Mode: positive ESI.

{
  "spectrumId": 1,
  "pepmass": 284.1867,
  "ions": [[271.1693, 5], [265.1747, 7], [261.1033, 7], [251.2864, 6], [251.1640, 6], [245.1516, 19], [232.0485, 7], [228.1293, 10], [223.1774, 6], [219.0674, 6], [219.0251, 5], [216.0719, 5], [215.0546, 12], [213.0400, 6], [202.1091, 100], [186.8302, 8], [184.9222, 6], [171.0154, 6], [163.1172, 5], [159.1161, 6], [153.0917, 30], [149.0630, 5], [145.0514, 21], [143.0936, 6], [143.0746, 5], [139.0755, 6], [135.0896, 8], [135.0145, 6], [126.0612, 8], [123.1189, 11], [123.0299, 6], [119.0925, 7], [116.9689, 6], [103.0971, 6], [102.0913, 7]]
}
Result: Ranked ion formulas (unconfirmed): C15H26NO4+ (41% of fragment height). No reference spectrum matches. It comes off at 263 s.

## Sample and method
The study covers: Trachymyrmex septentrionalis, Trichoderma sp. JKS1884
Mass spectrometer: maXis
This injection: treatment: Trichoderma sp. JKS1884; time: day 2; material: ants; extract: dichloromethane:methanol 2:1
Study: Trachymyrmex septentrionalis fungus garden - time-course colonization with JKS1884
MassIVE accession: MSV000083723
